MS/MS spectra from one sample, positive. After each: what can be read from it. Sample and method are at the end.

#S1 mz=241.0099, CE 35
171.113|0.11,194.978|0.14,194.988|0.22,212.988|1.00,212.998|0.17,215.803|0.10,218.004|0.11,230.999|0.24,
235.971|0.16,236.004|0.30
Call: No formula scored well. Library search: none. The spectrum may be mixed. Retention 18.7 min.

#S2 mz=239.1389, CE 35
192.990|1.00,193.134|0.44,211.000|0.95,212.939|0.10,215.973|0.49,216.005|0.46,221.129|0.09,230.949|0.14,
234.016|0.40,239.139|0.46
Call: Precursor loses CH2O2 to 193.134. The ion is C12H19N2O3+. A better scan would help confirm this. Much of the strong signal is not assigned to this ion. The spectrum may be mixed. Retention 18.9 min.

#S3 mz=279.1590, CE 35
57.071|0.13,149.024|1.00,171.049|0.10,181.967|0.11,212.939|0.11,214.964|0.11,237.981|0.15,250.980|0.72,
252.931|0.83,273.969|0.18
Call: Assigned ions: 149.024 C8H5O3+, 57.071 C4H9+. C16H23O4+; most likely C16H22O4 as [M+H]+. No structure assigned. Much of the strong signal is not assigned to this ion. The spectrum may be mixed. Retention 19.9 min.

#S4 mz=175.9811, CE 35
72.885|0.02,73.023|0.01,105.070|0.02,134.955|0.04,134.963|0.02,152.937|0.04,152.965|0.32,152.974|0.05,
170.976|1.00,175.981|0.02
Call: Likely inorganic or metal-containing ion. Retention 18.6 min.

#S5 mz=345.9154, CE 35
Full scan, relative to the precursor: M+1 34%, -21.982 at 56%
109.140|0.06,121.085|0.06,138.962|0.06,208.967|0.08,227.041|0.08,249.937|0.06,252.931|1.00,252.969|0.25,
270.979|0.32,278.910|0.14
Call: Likely inorganic or metal-containing ion. Retention 19.7 min.

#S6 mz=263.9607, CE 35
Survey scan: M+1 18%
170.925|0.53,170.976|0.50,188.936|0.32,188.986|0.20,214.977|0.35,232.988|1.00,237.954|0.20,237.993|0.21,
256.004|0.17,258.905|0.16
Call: Likely inorganic or metal-containing ion. Retention 18.5 min.

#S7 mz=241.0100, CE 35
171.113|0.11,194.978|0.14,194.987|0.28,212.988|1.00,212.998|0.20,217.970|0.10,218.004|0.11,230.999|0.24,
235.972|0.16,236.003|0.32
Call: No formula scored well. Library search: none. The spectrum may be mixed. Retention 17.6 min.

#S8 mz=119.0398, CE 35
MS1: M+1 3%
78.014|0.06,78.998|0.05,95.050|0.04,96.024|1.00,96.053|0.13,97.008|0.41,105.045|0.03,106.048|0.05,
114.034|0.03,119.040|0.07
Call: Likely aluminium adduct ion: AlC2H8N2O2+. Retention 20.4 min.

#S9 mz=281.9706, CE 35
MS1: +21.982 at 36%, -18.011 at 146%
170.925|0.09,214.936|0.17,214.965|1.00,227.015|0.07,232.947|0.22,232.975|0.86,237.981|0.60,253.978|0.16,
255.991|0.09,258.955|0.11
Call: Likely inorganic or metal-containing ion. Retention 17.7 min.

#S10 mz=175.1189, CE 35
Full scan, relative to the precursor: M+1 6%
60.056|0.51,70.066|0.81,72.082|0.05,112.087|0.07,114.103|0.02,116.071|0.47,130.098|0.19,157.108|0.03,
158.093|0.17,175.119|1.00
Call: Precursor loses NH3 to 158.093, CH3NO to 130.098. Tentatively Arginine, NC(N)=NCCCC(N)C(=O)O (C6H14N4O2, [M+H]+). Class: Carboxylic acids and derivatives. Retention 19.6 min.
Ranked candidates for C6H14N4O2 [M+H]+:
  Arginine, NC(N)=NCCCC(N)C(=O)O: 0.70
  something else: 0.30

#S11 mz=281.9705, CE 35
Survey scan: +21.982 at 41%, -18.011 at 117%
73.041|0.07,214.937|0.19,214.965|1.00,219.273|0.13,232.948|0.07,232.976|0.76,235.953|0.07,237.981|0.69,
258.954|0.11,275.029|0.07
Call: Likely inorganic or metal-containing ion. Retention 20.1 min.

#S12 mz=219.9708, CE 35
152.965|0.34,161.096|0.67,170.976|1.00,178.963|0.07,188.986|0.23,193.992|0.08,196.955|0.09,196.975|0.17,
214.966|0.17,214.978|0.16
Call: Likely inorganic or metal-containing ion. The spectrum may be mixed. Retention 19.6 min.

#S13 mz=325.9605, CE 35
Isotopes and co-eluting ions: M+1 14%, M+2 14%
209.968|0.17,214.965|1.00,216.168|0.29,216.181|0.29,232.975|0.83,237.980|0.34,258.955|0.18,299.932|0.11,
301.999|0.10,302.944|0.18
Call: Likely inorganic or metal-containing ion. Retention 17.6 min.

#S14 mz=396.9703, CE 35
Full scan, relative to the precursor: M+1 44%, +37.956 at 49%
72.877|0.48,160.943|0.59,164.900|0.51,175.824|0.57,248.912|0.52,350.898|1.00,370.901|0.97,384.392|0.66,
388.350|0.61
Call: Likely inorganic or metal-containing ion. Retention 19.7 min.

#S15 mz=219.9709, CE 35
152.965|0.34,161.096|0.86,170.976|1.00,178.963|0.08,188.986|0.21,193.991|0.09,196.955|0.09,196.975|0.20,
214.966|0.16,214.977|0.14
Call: Likely inorganic or metal-containing ion. The spectrum may be mixed. Retention 18.0 min.

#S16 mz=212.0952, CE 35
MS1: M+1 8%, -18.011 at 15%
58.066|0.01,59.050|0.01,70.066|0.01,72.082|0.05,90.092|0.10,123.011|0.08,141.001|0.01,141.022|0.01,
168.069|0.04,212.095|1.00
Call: The ion is C7H18NO4S+. Class: Organic sulfonic acids and derivatives. Retention 18.3 min.
Ranked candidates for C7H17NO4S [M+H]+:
  C[N+](C)(CCO)CCCS(=O)(=O)[O-]: 0.30
  something else: 0.70

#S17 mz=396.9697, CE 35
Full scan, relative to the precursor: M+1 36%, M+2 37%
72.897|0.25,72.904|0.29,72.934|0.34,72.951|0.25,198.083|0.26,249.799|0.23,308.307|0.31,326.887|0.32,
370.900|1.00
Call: Likely inorganic or metal-containing ion. Retention 19.1 min.

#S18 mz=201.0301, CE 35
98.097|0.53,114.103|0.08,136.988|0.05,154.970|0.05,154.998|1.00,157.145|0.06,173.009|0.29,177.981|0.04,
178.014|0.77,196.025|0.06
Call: Likely magnesium adduct ion: MgC6H11NO3S+. The spectrum may be mixed. Retention 19.6 min.

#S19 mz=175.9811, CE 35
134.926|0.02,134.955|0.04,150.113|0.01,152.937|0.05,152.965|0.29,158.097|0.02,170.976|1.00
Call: Likely inorganic or metal-containing ion. Retention 17.5 min.

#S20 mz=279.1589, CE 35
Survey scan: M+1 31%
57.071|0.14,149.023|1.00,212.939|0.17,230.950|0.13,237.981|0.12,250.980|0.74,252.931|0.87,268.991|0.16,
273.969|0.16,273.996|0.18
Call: Fragments: 149.023 C8H5O3+, 57.071 C4H9+. C16H23O4+; most likely C16H22O4 as [M+H]+. No structure assigned. Much of the strong signal is not assigned to this ion. Retention 17.9 min.

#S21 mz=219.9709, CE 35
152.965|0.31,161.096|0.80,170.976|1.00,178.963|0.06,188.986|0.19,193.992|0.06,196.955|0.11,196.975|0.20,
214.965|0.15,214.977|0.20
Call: Likely inorganic or metal-containing ion. The spectrum may be mixed. Retention 18.7 min.

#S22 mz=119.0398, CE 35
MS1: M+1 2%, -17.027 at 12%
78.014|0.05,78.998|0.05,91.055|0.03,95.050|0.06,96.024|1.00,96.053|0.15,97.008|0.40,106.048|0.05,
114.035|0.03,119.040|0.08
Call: Likely aluminium adduct ion: AlC2H8N2O2+. Retention 17.8 min.

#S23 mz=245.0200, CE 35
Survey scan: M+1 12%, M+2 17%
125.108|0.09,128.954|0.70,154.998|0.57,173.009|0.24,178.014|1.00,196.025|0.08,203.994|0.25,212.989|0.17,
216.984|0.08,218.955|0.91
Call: No formula scored well. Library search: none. Retention 17.6 min.

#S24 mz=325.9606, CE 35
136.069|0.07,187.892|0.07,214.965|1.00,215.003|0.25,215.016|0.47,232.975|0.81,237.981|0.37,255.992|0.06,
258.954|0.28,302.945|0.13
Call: Likely inorganic or metal-containing ion. Retention 20.6 min.

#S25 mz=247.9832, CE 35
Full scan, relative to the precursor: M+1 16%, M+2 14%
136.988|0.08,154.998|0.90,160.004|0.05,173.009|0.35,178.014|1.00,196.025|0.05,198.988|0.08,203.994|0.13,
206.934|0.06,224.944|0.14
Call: Precursor loses CO2 to 203.994. By mass alone: 173.009 C6H5O6+. No formula scored well. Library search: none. Retention 18.5 min.

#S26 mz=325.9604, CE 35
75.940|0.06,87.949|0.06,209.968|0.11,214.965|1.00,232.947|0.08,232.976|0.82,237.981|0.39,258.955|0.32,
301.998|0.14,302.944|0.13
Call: Likely inorganic or metal-containing ion. Retention 18.2 min.

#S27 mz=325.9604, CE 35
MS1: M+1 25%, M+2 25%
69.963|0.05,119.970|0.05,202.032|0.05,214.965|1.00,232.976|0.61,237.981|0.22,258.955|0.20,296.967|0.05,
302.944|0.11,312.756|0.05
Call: Likely inorganic or metal-containing ion. Retention 19.4 min.

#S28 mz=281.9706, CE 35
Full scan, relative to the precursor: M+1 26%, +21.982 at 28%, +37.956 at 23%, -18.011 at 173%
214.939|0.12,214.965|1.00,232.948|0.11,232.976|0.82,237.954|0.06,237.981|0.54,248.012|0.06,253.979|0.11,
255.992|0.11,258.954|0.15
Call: Likely inorganic or metal-containing ion. Retention 20.8 min.

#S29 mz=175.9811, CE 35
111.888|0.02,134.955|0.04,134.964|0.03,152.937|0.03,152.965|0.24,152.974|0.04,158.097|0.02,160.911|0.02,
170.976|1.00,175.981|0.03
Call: Likely inorganic or metal-containing ion. Retention 20.7 min.

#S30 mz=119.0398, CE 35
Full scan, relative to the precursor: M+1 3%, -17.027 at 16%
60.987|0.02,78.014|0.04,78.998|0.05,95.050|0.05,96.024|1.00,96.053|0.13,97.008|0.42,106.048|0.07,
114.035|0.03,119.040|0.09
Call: Likely aluminium adduct ion: AlC2H8N2O2+. Retention 18.3 min.

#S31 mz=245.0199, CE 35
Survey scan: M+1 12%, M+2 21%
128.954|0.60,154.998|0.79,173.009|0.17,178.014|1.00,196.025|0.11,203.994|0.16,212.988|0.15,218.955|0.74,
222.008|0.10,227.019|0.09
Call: No formula scored well. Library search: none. Retention 19.5 min.

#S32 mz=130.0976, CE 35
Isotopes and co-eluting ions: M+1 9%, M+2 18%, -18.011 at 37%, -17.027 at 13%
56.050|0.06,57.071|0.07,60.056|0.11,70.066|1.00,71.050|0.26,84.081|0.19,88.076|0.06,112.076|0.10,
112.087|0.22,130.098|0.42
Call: Precursor loses H2O to 112.087. Main product ions: 71.050 C4H7O+, 70.066 C4H8N+. C5H12N3O+; most likely C5H11N3O as [M+H]+. No structure assigned. Retention 19.7 min.
Ranked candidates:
  4-guanidinobutanal, N=C(N)NCCCC=O as [M+H]+: 0.27
  1-(diaminomethylidene)pyrrolidin-1-ium-2-ol, NC(N)=[N+]1CCCC1O as [M+H]+: 0.04
  something else: 0.69

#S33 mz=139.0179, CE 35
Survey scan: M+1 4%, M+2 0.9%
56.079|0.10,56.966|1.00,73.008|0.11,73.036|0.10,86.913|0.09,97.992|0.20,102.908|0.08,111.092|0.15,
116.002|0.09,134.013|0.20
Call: Likely calcium adduct ion: CaC4H7N2O+. Retention 17.1 min.

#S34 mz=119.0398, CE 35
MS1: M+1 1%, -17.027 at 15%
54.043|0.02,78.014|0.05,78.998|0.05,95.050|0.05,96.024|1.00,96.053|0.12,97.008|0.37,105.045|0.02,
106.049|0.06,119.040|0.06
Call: Likely aluminium adduct ion: AlC2H8N2O2+. Retention 19.5 min.

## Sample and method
Acquired on: Q Exactive
Material: standard mix of compounds in water
Method: HILIC positive mode DDA
Run type: standard
Sample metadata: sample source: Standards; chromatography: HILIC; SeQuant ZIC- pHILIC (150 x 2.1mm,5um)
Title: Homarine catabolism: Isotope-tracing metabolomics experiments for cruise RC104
